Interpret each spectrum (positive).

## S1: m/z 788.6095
87.044=18 C4H7O2+, 89.060=94 C4H9O2+, 90.864=3, 133.086=97, 156.888=4, 161.107=5, 177.112=24 C8H17O4+, 230.784=5, 309.194=8, 503.307=7 C22H47O12+, 547.335=51 C24H51O13+, 620.447=8, 748.752=6, 788.607=100 C40H86NO13+ precursor
What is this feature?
[M+NH4]+ of C40H82O13; a weak lead is CCCCCCCCCCCCCCCCOCCOCCOCCOCCOCCOCCOCCOCCOCCOCCOCCOCCO or something close to it. It comes off at 11.3 min.
Ranked candidates for C40H82O13 [M+NH4]+: CCCCCCCCCCCCCCCCOCCOCCOCCOCCOCCOCCOCCOCCOCCOCCOCCOCCO (0.40); CCCCCCCCC(CCCCCC)COCCOCCOCCOCCOCCOCCOCCOCCOCCOCCOCCOCCO (0.05); CCCCCCCCCCCCC(CC)COCCOCCOCCOCCOCCOCCOCCOCCOCCOCCOCCOCCO (0.03); none of these (0.52)

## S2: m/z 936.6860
117.091=4, 131.070=9 C6H11O3+, 133.086=100, 175.097=8 C8H15O4+, 177.112=27 C8H17O4+, 221.139=9 C10H21O5+, 229.002=4, 265.166=3, 309.191=4, 353.217=4 C16H33O8+, 723.440=32 C32H67O17+, 936.689=34 C46H98NO17+ precursor
What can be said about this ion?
Tentative composition C46H98NO17+. It comes off at 11.3 min.
Ranked candidates for C46H94O17 [M+NH4]+: CCCCCCCCCCCCCCOCCOCCOCCOCCOCCOCCOCCOCCOCCOCCOCCOCCOCCOCCOCCOCCO (0.45); none of these (0.55)

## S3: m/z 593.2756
91.057=4, 149.044=2 C5H9O5+, 221.084=3, 239.095=4 C15H13NO2+•, 268.979=4, 285.011=8, 299.062=5, 309.327=3, 310.310=5, 315.096=2 C16H15N2O5+, 335.160=2 C17H23N2O5+, 355.070=17 C21H11N2O4+, 460.224=12 C27H30N3O4+ (C8H7NO lost), 461.232=6, 505.227=3, 533.255=33 C33H33N4O3+ (C2H4O2 lost), 534.258=6, 593.276=100 C35H37N4O5+ precursor
Best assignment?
Tentative composition C35H37N4O5+. It comes off at 11.3 min.

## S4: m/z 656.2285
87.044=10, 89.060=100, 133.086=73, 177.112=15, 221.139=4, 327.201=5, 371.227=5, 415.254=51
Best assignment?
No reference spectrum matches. No confident formula. Low-mass fragments fit 89.060 C4H9O2+, 87.044 C4H7O2+. Commonly read as 89.060 (polyethylene glycol unit), though other structures fit. It comes off at 11.3 min.

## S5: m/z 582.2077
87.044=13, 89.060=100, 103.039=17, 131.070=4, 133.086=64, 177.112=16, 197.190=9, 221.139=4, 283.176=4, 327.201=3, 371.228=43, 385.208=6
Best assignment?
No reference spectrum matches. Tentative formulas, best first: C23H36NO16+ 0.23. Low-mass fragments fit 103.039 C4H7O3+, 89.060 C4H9O2+, 87.044 C4H7O2+. Commonly read as 89.060 (polyethylene glycol unit), though other structures fit. It comes off at 11.2 min.

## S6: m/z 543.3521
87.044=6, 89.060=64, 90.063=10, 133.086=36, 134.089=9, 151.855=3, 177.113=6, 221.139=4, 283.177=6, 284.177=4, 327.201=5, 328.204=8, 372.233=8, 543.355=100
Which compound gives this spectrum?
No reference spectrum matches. No confident formula. Low-mass fragments fit 89.060 C4H9O2+, 87.044 C4H7O2+. Commonly read as 89.060 (polyethylene glycol unit), though other structures fit. It comes off at 11.3 min.

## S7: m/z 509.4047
74.097=8, 87.044=4 C4H7O2+, 89.060=100, 95.086=7 C7H11+, 109.102=3, 119.983=4, 133.087=54, 177.114=8, 179.069=4, 197.080=42 C10H13O4+, 231.076=60, 253.106=6, 261.026=4, 283.178=5, 313.278=9, 327.206=12, 388.332=4
Best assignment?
Tentative composition C27H57O8+. This ion alone may not settle the call. It comes off at 11.4 min.

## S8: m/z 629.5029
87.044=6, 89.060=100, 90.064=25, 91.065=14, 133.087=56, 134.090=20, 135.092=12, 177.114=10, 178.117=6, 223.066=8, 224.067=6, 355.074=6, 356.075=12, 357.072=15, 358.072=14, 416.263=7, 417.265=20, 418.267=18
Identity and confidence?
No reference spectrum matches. No confident formula. Low-mass fragments fit 135.092 C8H11N2+, 89.060 C4H9O2+, 87.044 C4H7O2+. Commonly read as 89.060 (polyethylene glycol unit), though other structures fit. It comes off at 11.3 min.

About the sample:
MS platform: Orbitrap ID-X
Run type: blank
Method: Orbitrap ID-X LC-MS/MS
Project: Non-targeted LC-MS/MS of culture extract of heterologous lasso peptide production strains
